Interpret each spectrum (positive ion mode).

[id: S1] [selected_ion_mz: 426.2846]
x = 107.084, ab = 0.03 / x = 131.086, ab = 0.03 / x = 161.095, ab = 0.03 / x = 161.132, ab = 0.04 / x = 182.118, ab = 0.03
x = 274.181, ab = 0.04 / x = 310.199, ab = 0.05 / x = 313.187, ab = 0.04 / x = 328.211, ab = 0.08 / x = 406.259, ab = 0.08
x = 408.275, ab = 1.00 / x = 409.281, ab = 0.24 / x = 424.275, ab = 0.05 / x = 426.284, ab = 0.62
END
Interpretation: C23H40NO6+; most likely C23H39NO6 as [M+H]+. No structure assigned. A better scan would help confirm this. Estimated probability 0.78. It comes off at 312 s.
Annotated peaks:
426.284: C23H40NO6+ (precursor)
408.275: C23H38NO5+
328.211: C17H30NO5+

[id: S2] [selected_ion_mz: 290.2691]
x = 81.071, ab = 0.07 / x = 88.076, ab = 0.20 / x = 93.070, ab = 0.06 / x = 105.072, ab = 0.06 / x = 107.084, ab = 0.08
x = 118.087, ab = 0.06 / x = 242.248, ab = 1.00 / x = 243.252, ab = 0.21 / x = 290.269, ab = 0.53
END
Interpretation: Tentative composition C16H36NO3+. Estimated probability 0.50. It comes off at 320 s.
Chance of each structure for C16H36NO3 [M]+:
dodecyl-hydroxy-bis(2-hydroxyethyl)azanium, CCCCCCCCCCCC[N+](O)(CCO)CCO 43%
none of these 57%
Annotated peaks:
290.269: C16H36NO3+ (precursor)
242.248: C15H32NO+
118.087: C5H12NO2+
93.070: C7H9+
88.076: C4H10NO+

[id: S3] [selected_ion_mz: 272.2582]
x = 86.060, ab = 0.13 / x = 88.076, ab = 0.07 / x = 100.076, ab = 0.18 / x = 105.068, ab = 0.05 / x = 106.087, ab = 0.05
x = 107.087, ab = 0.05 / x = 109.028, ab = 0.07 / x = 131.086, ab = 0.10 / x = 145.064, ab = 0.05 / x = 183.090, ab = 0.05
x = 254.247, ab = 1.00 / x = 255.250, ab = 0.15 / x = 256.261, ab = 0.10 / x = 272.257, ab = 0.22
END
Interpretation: C16H34NO2+; most likely C16H33NO2 as [M+H]+. No structure assigned. It comes off at 325 s.

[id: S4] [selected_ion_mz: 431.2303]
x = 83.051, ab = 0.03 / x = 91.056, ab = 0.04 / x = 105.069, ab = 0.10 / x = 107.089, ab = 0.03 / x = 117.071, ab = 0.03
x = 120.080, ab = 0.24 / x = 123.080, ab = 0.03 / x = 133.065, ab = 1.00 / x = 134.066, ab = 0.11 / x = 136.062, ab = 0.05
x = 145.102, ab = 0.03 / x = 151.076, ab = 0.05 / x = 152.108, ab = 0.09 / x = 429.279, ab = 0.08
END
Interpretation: By mass alone: 152.108 C9H14NO+, 136.062 C5H6N5+, 105.069 C8H9+. Formula: undetermined. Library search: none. It comes off at 331 s.

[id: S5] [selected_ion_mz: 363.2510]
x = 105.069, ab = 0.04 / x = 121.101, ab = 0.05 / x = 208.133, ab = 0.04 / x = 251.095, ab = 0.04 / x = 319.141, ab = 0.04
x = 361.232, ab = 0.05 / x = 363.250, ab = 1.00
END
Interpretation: Tentative composition C20H36NaO4+. A better scan would help confirm this. It comes off at 338 s.

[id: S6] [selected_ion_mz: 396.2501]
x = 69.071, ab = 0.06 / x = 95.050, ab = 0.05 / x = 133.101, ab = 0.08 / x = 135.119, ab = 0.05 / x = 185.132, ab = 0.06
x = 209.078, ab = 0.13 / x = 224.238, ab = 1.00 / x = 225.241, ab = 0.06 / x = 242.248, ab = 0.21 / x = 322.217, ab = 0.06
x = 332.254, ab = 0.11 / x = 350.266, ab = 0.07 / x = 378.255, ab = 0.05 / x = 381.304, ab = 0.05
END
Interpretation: Tentative composition C18H39NO6P+. A better scan would help confirm this. Estimated probability 0.79. It comes off at 345 s.
Annotated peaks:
242.248: C15H32NO+
224.238: C15H30N+
185.132: C14H17+
133.101: C10H13+
95.050: C6H7O+

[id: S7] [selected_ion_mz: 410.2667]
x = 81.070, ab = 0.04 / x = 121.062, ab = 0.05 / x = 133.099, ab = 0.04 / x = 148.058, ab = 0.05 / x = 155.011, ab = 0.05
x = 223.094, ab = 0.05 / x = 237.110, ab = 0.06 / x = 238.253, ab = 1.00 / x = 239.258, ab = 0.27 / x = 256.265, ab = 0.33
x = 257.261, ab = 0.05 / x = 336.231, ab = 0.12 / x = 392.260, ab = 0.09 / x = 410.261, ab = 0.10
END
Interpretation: Likely the lipid LPE O-14:1 (C19H40NO6P, [M+H]+). A better scan would help confirm this. Estimated probability 0.88. It comes off at 359 s.
Annotated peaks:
238.253: C16H32N+
155.011: C3H8O5P+
81.070: C6H9+

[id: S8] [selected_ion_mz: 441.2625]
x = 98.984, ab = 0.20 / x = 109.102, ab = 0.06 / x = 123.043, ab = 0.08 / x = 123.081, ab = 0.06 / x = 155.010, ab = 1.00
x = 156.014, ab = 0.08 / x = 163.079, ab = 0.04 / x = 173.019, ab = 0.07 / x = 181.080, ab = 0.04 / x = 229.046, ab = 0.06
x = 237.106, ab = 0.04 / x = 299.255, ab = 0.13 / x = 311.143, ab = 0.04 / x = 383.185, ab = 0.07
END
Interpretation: Tentatively the lipid LPG O-14:1 (C20H41O8P, [M+H]+). A better scan would help confirm this. Estimated probability 0.56. It comes off at 372 s.
Annotated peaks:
229.046: C6H14O7P+
155.010: C3H8O5P+
123.081: C8H11O+
98.984: H4O4P+

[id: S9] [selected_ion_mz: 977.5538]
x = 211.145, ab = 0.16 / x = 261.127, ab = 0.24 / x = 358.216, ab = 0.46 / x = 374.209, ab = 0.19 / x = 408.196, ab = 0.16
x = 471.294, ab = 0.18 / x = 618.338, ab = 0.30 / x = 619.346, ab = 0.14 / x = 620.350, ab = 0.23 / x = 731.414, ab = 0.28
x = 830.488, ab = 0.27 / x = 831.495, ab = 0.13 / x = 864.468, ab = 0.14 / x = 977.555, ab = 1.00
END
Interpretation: [M+H]+ of C51H76N8O9S; a weak lead is Cyclolinopeptide E, CCC(C)C1NC(=O)C(Cc2ccccc2)NC(=O)C(C(C)CC)NC(=O)C2CCCN2C(=O)C(Cc2ccccc2)NC(=O)C(C(C)C)NC(=O)C(C(C)CC)NC(=O)C(CC[S+](C)[O-])NC1=O or something close to it. Likely class: Carboxylic acids and derivatives. Estimated probability 0.52. It comes off at 375 s.
Chance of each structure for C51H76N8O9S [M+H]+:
CCC(C)C1N=C(O)C(Cc2ccccc2)N=C(O)C(CC(C)C)N=C(O)C2CCCN2C(=O)C(Cc2ccccc2)N=C(O)C(C(C)C)N=C(O)C(CC(C)C)N=C(O)C(CC[S+](C)[O-])N=C1O 30%
Cyclolinopeptide E, CCC(C)C1NC(=O)C(Cc2ccccc2)NC(=O)C(C(C)CC)NC(=O)C2CCCN2C(=O)C(Cc2ccccc2)NC(=O)C(C(C)C)NC(=O)C(C(C)CC)NC(=O)C(CC[S+](C)[O-])NC1=O 10%
none of these 60%
Annotated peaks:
977.555: C51H77N8O9S+ (precursor)
864.468: C45H66N7O8S+
831.495: C45H67N8O5S+

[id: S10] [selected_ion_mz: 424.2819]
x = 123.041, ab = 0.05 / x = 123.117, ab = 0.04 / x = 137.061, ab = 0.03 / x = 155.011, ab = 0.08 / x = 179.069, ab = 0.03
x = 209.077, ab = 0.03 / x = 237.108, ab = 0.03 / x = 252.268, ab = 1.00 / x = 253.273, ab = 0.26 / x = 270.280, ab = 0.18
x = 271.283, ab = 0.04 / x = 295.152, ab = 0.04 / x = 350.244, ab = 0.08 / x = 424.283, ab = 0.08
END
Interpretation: Tentative composition C20H43NO6P+. A better scan would help confirm this. Estimated probability 0.78. It comes off at 376 s.
Annotated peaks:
424.283: C20H43NO6P+ (precursor)
350.244: C17H37NO4P+
270.280: C17H36NO+
252.268: C17H34N+
155.011: C3H8O5P+

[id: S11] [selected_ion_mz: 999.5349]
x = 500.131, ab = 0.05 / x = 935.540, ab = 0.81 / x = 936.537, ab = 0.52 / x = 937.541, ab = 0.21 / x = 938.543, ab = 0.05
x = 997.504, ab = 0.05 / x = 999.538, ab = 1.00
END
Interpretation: C51H76N8NaO9S+; most likely C51H76N8O9S as [M+Na]+. No structure assigned. It comes off at 376 s.

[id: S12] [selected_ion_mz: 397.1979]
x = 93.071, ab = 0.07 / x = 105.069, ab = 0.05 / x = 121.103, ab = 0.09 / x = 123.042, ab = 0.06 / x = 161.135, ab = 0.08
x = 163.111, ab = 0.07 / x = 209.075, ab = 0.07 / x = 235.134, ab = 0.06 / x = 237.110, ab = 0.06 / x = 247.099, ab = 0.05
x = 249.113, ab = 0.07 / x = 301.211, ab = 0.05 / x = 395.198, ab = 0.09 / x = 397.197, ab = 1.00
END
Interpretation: Tentative composition C22H30NaO5+. A better scan would help confirm this. It comes off at 380 s.

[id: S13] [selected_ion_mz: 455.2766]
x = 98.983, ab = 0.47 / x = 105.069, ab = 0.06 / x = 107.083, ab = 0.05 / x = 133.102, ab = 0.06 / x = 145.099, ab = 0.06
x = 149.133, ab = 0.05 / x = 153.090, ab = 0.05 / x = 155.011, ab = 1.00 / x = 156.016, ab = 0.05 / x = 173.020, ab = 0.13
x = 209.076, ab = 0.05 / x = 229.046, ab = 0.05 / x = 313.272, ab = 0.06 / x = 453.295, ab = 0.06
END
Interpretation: Tentative composition C21H44O8P+. Likely class: Glycerophospholipids. A better scan would help confirm this. Estimated probability 0.73. It comes off at 392 s.
Annotated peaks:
229.046: C6H14O7P+
173.020: C3H10O6P+
155.011: C3H8O5P+
153.090: C9H13O2+
105.069: C8H9+
98.983: H4O4P+

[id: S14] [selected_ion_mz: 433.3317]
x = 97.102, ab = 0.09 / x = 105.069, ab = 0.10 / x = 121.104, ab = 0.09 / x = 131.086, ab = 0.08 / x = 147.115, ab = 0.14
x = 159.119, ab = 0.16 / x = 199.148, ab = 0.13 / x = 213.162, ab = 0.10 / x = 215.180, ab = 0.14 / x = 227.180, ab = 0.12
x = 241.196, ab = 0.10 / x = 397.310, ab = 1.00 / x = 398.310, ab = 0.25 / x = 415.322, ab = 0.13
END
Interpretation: [M+H-H2O]+ of C27H46O5; probably trihydroxycholestanoic acid, CC(CCCC(C)C1CCC2C3C(O)CC4CC(O)CCC4(C)C3CC(O)C12C)C(=O)O or a near isomer. Likely class: Steroids and steroid derivatives. Estimated probability 0.82. It comes off at 397 s.
Chance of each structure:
trihydroxycholestanoic acid, CC(CCCC(C)C1CCC2C3C(O)CC4CC(O)CCC4(C)C3CC(O)C12C)C(=O)O as [M+H-H2O]+ 13%
3beta,7alpha-Dihydroxy-5-cholestenoate, CC(CCCC(C)C1CCC2C3C(O)C=C4CC(O)CCC4(C)C3CCC12C)C(=O)O as [M+H]+ 4%
3beta,4beta-dihydroxycholest-5-en-26-oate, CC(CCCC(C)C1CCC2C3CC=C4C(O)C(O)CCC4(C)C3CCC12C)C(=O)O as [M+H]+ 4%
none of these 79%
Annotated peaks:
415.322: C27H43O3+
397.310: C27H41O2+
227.180: C17H23+
215.180: C16H23+
199.148: C15H19+
131.086: C10H11+
105.069: C8H9+
97.102: C7H13+

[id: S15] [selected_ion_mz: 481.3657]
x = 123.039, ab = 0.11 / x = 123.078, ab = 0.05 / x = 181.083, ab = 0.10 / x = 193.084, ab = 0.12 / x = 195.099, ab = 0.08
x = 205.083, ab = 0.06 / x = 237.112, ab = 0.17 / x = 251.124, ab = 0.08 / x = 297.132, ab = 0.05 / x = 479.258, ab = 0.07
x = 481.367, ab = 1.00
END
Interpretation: Tentative composition C30H50NaO3+. Another ion of the same compound would help confirm this. It comes off at 446 s.

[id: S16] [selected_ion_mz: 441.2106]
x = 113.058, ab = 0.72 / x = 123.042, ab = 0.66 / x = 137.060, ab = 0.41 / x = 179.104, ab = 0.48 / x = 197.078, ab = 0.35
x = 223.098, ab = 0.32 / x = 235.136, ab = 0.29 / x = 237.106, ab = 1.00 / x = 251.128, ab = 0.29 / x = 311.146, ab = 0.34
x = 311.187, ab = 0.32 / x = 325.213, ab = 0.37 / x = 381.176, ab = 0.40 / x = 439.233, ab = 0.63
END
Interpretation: Tentative composition C20H34NaO9+. A better scan would help confirm this. It comes off at 456 s.

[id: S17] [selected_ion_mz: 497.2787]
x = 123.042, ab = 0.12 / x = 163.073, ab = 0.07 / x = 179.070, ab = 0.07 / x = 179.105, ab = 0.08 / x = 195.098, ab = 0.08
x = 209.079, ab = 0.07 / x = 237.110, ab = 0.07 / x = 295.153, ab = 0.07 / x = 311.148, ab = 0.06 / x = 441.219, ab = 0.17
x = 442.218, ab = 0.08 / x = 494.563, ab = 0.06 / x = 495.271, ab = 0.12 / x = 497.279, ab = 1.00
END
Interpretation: Tentative composition C24H41N4O5S+. A better scan would help confirm this. Estimated probability 0.70. It comes off at 482 s.
Annotated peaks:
311.148: C14H21N3O5+•
295.153: C16H23O5+
237.110: C11H15N3O3+•
209.079: C9H11N3O3+•
195.098: C6H15N2O5+
179.105: C9H13N3O+•
179.070: C10H11O3+

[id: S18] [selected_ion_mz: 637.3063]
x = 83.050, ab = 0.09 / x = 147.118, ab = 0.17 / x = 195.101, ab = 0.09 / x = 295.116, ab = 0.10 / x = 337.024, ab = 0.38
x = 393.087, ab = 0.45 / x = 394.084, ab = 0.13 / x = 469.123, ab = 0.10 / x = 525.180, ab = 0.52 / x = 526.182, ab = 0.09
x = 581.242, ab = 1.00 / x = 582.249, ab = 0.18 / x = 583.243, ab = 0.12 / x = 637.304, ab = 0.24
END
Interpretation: Tentative composition C33H51O8P2+. Estimated probability 0.58. It comes off at 490 s.
Chance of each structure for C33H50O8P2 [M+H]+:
CC(C)(C)c1ccc(OP2(=O)OCC3(CO2)COP(=O)(Oc2ccc(C(C)(C)C)cc2C(C)(C)C)OC3)c(C(C)(C)C)c1 47%
none of these 53%
Annotated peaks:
637.304: C33H51O8P2+ (precursor)
582.249: C29H44O8P2+•
581.242: C29H43O8P2+
525.180: C25H35O8P2+
393.087: C15H23O8P2+
337.024: C11H15O8P2+
195.101: C11H15O3+
83.050: C5H7O+

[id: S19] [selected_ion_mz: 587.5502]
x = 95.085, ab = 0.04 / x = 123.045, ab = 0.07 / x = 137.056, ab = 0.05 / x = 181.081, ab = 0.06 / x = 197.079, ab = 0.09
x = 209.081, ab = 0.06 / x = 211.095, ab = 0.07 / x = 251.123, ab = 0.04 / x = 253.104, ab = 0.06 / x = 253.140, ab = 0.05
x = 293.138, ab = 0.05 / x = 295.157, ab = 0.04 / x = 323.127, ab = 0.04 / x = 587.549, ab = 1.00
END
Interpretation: Tentative composition C36H72N2NaO2+. Another ion of the same compound would help confirm this. It comes off at 543 s.

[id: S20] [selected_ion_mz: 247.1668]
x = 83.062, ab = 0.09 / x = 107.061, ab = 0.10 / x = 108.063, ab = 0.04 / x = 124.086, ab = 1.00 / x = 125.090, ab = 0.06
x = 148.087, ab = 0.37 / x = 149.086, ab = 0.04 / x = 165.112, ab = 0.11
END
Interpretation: Tentative composition C12H19N6+. Estimated probability 0.74. It comes off at 548 s.
Annotated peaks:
165.112: C8H13N4+
148.087: C8H10N3+
124.086: C6H10N3+

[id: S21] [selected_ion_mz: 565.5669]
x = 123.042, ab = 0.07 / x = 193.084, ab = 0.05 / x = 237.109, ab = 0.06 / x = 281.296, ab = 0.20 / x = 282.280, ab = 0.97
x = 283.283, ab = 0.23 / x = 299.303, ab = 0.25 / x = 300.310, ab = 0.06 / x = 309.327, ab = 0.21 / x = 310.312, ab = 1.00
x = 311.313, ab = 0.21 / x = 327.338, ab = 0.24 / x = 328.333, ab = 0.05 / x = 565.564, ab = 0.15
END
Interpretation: The ion is C36H73N2O2+. A better scan would help confirm this. It comes off at 552 s.

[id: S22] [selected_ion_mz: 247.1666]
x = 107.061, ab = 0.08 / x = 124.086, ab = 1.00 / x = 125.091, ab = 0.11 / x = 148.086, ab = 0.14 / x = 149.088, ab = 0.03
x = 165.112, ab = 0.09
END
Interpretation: Tentative composition C12H19N6+. This spectrum alone may not be enough to confirm it. Estimated probability 0.76. It comes off at 578 s.
Annotated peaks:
148.086: C8H10N3+
124.086: C6H10N3+
107.061: C6H7N2+

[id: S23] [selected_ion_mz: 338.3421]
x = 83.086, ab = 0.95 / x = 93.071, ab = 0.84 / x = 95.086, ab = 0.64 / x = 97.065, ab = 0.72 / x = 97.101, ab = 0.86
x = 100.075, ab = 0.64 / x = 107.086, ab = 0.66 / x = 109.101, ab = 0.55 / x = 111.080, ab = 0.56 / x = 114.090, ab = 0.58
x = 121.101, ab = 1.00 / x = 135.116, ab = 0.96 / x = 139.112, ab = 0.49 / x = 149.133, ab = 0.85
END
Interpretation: C22H44NO+; most likely C22H43NO as [M+H]+. No structure assigned. Likely class: Fatty Acyls. Estimated probability 0.96. It comes off at 580 s.
Annotated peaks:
149.133: C11H17+
139.112: C9H15O+
135.116: C10H15+
121.101: C9H13+
111.080: C7H11O+
109.101: C8H13+
107.086: C8H11+
100.075: C5H10NO+
97.101: C7H13+
97.065: C6H9O+
95.086: C7H11+
93.071: C7H9+
83.086: C6H11+

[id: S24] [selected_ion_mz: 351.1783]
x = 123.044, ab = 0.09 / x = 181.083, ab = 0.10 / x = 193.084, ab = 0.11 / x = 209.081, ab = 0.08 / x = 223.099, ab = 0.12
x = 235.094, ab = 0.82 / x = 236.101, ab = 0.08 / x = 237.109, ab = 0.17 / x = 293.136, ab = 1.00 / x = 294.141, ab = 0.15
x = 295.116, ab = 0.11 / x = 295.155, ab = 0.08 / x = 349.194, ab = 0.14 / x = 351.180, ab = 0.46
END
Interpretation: C17H28NaO6+; most likely C17H28O6 as [M+Na]+. No structure assigned. Estimated probability 0.84. It comes off at 595 s.
Annotated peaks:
351.180: C17H28NaO6+ (precursor)
295.116: C13H20NaO6+
293.136: C14H22NaO5+
237.109: C11H18NaO4+
235.094: C11H16NaO4+
209.081: C11H13O4+
181.083: C8H14NaO3+
123.044: C7H7O2+

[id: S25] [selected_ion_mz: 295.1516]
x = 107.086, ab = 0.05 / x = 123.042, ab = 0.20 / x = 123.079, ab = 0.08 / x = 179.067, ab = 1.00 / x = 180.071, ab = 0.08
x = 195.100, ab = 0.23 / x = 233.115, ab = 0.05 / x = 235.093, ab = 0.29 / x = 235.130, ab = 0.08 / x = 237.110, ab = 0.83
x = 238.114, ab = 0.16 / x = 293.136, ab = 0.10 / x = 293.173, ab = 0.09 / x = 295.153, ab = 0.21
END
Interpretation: Tentative composition C14H24NaO5+. Estimated probability 0.80. It comes off at 599 s.
Chance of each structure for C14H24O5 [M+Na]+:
1,2-bis[(4S)-2,2-dimethyl-1,3-dioxolan-4-yl]but-3-en-2-ol, C=CC(O)(CC1COC(C)(C)O1)C1COC(C)(C)O1 16%
none of these 84%
Annotated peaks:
295.153: C14H24NaO5+ (precursor)
237.110: C11H18NaO4+
235.130: C12H20NaO3+
233.115: C12H18NaO3+
179.067: C8H12NaO3+
123.079: C8H11O+
123.042: C5H8NaO2+
107.086: C8H11+

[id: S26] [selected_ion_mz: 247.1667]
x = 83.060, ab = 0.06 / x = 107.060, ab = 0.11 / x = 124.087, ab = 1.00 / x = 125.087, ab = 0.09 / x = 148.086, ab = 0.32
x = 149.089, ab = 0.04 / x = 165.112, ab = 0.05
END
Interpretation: Tentative composition C12H19N6+. Estimated probability 0.74. It comes off at 608 s.
Annotated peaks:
148.086: C8H10N3+
124.087: C6H10N3+
107.060: C6H7N2+
83.060: C4H7N2+

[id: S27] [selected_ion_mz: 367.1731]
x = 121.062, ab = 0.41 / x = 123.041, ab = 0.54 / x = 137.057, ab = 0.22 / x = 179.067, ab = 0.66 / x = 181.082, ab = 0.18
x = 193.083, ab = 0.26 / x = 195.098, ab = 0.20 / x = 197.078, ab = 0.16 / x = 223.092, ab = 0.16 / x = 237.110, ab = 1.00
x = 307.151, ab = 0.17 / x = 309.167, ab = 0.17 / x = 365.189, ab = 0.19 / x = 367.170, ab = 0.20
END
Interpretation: C17H28NaO7+; most likely C17H28O7 as [M+Na]+. No structure assigned. A better scan would help confirm this. Estimated probability 0.79. It comes off at 622 s.
Annotated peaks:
367.170: C17H28NaO7+ (precursor)
309.167: C15H26NaO5+
307.151: C15H24NaO5+
237.110: C11H18NaO4+
197.078: C8H14NaO4+
195.098: C9H16NaO3+
193.083: C9H14NaO3+
137.057: C6H10NaO2+
123.041: C5H8NaO2+
121.062: C6H10NaO+

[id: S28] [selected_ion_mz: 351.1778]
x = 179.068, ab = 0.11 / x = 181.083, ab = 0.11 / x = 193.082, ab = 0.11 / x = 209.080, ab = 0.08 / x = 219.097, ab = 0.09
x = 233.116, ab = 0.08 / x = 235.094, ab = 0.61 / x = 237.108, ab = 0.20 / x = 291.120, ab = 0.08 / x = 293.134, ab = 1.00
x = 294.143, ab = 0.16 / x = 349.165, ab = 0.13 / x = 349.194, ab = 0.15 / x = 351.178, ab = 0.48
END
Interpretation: C17H28NaO6+; most likely C17H28O6 as [M+Na]+. No structure assigned. It comes off at 626 s.

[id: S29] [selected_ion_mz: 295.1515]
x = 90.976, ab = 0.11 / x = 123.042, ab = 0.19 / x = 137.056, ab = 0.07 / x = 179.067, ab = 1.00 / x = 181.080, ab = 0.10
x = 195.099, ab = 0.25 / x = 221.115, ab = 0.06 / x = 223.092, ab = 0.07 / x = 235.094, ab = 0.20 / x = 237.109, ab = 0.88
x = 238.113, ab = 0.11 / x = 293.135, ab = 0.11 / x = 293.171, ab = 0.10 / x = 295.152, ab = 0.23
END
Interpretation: Tentative composition C14H24NaO5+. Estimated probability 0.80. It comes off at 632 s.
Chance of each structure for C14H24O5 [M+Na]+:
1,2-bis[(4S)-2,2-dimethyl-1,3-dioxolan-4-yl]but-3-en-2-ol, C=CC(O)(CC1COC(C)(C)O1)C1COC(C)(C)O1 16%
none of these 84%
Annotated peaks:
295.152: C14H24NaO5+ (precursor)
237.109: C11H18NaO4+
235.094: C11H16NaO4+
221.115: C11H18NaO3+
195.099: C9H16NaO3+
179.067: C8H12NaO3+
123.042: C5H8NaO2+

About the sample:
Source: Ceratotherium simum simum
MS platform: maXis
Preparation in this study: Fecal samples extracted with methanol; C18 reversed-phase UHPLC on Bruker maXis QTOF, positive mode LC-MS/MS.
Method: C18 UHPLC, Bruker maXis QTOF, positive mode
Material: feces
Extract: methanol
Data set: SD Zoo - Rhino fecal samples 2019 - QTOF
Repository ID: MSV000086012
